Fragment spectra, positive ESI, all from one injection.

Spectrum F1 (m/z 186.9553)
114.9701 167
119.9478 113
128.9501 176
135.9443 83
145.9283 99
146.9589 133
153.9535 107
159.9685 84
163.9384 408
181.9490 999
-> Likely inorganic or metal-containing ion. (p = 0.80). Retention 31 s.

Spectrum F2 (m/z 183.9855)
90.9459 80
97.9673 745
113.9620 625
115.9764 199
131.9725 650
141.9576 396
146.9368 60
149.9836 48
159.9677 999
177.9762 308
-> Likely inorganic or metal-containing ion. (p = 0.80). Retention 37 s.

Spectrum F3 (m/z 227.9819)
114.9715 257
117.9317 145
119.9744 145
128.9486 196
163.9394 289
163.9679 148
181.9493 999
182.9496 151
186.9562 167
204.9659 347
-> Likely inorganic or metal-containing ion. (p = 0.80). Retention 64 s.

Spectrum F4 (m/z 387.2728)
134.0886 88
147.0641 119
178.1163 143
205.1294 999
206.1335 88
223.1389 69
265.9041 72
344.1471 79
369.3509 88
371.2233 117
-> Composition C20H36N4NaO2+; not identified further. This scan alone may not settle the call. Retention 104 s.

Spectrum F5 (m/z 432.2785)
89.0594 729 C4H9O2+
133.0844 999
134.0866 76
177.1100 570
221.1402 147 C13H19NO2+•
265.1653 49
371.2246 76
415.2528 800 C18H39O10+ loss of NH3
416.2510 167 C17H38NO10+ loss of CH4
432.2764 62 precursor
-> Tentative composition C18H42NO10+. This scan alone may not settle the call. (p = 0.72). Retention 127 s.

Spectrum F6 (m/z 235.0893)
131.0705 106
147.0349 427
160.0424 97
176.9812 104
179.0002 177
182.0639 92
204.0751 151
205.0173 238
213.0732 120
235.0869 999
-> Formula: undetermined. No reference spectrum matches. Retention 131 s.

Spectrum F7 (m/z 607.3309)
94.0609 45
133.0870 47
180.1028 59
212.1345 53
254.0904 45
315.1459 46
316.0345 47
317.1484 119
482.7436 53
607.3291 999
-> Tentative composition C27H52NaO13+. This ion alone may not settle the call. Retention 169 s.

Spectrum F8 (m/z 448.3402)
128.0709 122 C6H10NO2+
140.1067 56 C8H14NO+
187.1445 49
273.2231 79
342.1609 49
428.3138 440
430.3299 999 C27H44NO3+ loss of H2O
431.3284 443
446.2336 71
448.3373 123 precursor
-> Tentative composition C27H46NO4+. This scan alone may not settle the call. (p = 0.80). Retention 176 s.

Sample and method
Source: Homo sapiens
Acquired on: maXis
Sample: material: feces (swab extract); method: RP C18 LC-MS/MS positive, maXis qTOF; extract: 90% ethanol
Dataset: AMG 500 antibiotics 09222016
Tags: Fecal, American Gut, antibiotic
MassIVE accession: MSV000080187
